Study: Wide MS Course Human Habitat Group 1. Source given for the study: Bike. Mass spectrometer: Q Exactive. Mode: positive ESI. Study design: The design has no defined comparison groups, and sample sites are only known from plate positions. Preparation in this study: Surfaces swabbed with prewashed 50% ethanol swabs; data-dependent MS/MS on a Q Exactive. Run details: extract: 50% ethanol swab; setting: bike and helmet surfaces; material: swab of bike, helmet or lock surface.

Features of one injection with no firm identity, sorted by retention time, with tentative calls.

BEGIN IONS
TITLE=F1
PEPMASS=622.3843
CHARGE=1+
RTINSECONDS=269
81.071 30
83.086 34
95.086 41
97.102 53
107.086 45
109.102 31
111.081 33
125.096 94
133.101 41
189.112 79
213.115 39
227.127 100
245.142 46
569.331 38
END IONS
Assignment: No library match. Tentative formulas, best first: C34H57NO7P+ (score 0.11, explains 95%). By mass alone: 111.081 C7H11O+, 109.102 C8H13+, 107.086 C8H11+, 97.102 C7H13+, 95.086 C7H11+, 83.086 C6H11+, 81.071 C6H9+.

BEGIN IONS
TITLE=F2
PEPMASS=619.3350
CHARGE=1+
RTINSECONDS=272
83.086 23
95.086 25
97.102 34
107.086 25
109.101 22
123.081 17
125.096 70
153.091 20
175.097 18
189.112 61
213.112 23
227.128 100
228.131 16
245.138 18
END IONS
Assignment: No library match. Tentative formulas, best first: C30H51O13+ (score 0.13, explains 96%). By mass alone: 109.101 C8H13+, 107.086 C8H11+, 97.102 C7H13+, 95.086 C7H11+, 83.086 C6H11+.

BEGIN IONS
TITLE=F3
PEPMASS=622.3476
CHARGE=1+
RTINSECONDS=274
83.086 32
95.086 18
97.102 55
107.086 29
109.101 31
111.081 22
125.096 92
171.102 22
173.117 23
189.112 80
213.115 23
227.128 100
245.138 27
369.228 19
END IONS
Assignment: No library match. Tentative formulas, best first: C35H48N3O7+ (score 0.09, explains 100%). By mass alone: 173.117 C9H17O3+, 171.102 C9H15O3+, 111.081 C7H11O+, 109.101 C8H13+, 107.086 C8H11+, 97.102 C7H13+, 95.086 C7H11+, 83.086 C6H11+.

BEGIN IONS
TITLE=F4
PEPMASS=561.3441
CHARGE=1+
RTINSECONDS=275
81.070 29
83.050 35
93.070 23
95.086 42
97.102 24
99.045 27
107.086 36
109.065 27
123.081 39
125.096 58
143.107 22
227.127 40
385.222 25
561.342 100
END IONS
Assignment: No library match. Tentative formulas, best first: C32H49O8+ (score 0.23, explains 96%). By mass alone: 109.065 C7H9O+, 107.086 C8H11+, 99.045 C5H7O2+, 97.102 C7H13+, 95.086 C7H11+, 93.070 C7H9+, 83.050 C5H7O+, 81.070 C6H9+.

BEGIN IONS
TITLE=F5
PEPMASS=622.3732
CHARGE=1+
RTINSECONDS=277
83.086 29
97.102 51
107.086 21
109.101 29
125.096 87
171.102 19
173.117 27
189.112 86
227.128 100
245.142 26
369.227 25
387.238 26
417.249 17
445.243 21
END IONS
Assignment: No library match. No formula scored well. By mass alone: 173.117 C9H17O3+, 171.102 C9H15O3+, 109.101 C8H13+, 107.086 C8H11+, 97.102 C7H13+, 83.086 C6H11+.

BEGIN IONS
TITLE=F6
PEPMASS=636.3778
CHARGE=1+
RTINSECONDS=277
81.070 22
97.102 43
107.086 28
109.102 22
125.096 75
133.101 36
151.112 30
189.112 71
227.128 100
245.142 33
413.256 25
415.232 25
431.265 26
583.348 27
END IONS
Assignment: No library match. No formula scored well. By mass alone: 151.112 C10H15O+, 109.102 C8H13+, 107.086 C8H11+, 97.102 C7H13+, 81.070 C6H9+.

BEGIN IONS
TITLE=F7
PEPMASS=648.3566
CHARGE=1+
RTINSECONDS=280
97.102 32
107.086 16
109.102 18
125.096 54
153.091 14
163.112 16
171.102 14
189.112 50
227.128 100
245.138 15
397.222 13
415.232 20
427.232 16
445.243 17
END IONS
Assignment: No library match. Tentative formulas, best first: C31H54NO13+ (score 0.20, explains 100%). By mass alone: 171.102 C9H15O3+, 109.102 C8H13+, 107.086 C8H11+, 97.102 C7H13+.

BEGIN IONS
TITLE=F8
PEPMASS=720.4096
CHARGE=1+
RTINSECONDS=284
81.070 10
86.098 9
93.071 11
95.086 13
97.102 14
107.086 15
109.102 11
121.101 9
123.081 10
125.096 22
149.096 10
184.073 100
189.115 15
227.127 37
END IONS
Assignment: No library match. No formula scored well. By mass alone: 109.102 C8H13+, 107.086 C8H11+, 97.102 C7H13+, 95.086 C7H11+, 81.070 C6H9+.

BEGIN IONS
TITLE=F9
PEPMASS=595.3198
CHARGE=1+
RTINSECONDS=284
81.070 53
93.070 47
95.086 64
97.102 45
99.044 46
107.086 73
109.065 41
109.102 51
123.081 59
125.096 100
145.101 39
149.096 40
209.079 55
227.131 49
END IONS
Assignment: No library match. No formula scored well. By mass alone: 145.101 C11H13+, 109.102 C8H13+, 109.065 C7H9O+, 107.086 C8H11+, 99.044 C5H7O2+, 97.102 C7H13+, 95.086 C7H11+, 93.070 C7H9+, 81.070 C6H9+.

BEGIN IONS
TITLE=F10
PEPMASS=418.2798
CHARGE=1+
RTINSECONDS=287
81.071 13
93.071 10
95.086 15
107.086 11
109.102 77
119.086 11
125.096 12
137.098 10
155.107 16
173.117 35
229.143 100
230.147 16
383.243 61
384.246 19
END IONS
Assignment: Best ion formula, uncertain: C21H40NO7+.
Peak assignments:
- 81.071: C6H9+
- 95.086: C7H11+
- 107.086: C8H11+
- 109.102: C8H13+
- 119.086: C9H11+
- 155.107: C9H15O2+
- 173.117: C9H17O3+
- 229.143: C12H21O4+
- 383.243: C21H35O6+ (H2O + NH3 lost)

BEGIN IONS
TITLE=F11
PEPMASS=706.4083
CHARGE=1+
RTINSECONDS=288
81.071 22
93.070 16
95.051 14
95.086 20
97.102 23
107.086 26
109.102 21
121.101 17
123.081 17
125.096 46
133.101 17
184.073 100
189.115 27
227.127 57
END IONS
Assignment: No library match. No formula scored well. By mass alone: 109.102 C8H13+, 107.086 C8H11+, 97.102 C7H13+, 95.086 C7H11+, 93.070 C7H9+, 81.071 C6H9+.

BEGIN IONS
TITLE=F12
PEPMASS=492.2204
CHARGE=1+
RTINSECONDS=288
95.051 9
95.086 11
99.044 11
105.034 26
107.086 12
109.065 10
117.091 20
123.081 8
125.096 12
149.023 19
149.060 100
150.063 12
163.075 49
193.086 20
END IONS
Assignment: Likely formula C25H30O9 ([M+NH4]+, ion C25H34NO9+). Class: Benzene and substituted derivatives. (p = 0.85).
Peak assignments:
- 95.086: C7H11+
- 99.044: C5H7O2+
- 105.034: C7H5O+
- 107.086: C8H11+
- 109.065: C7H9O+
- 117.091: C6H13O2+
- 149.023: C8H5O3+
- 149.060: C9H9O2+
- 163.075: C10H11O2+
- 193.086: C11H13O3+

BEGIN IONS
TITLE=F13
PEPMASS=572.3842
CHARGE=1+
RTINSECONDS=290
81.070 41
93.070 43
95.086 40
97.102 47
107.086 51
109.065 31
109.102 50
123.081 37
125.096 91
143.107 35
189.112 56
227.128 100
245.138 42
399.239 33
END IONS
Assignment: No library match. Tentative formulas, best first: C27H60NO7P2+ (score 0.09, explains 100%). By mass alone: 143.107 C8H15O2+, 109.102 C8H13+, 109.065 C7H9O+, 107.086 C8H11+, 97.102 C7H13+, 95.086 C7H11+, 93.070 C7H9+, 81.070 C6H9+.

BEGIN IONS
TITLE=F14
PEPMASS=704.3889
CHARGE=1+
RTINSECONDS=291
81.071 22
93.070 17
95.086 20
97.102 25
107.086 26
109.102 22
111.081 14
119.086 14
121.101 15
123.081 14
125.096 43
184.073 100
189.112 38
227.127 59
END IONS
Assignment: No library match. Tentative formulas, best first: C31H64NO12P2+ (score 0.32, explains 100%). By mass alone: 119.086 C9H11+, 111.081 C7H11O+, 109.102 C8H13+, 107.086 C8H11+, 97.102 C7H13+, 95.086 C7H11+, 93.070 C7H9+, 81.071 C6H9+.

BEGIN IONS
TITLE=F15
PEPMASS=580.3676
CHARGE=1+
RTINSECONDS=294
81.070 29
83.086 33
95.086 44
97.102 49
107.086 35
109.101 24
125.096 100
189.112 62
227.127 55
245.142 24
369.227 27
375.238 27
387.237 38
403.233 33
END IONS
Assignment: Best ion formula, uncertain: C28H54NO11+. Another ion of the same compound would help confirm this. (p = 0.58).
Peak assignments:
- 81.070: C6H9+
- 83.086: C6H11+
- 95.086: C7H11+
- 97.102: C7H13+
- 107.086: C8H11+
- 109.101: C8H13+
- 189.112: C9H17O4+
- 227.127: C12H19O4+
- 245.142: C15H19NO2+•
- 375.238: C19H35O7+
- 387.237: C20H35O7+
- 403.233: C20H35O8+
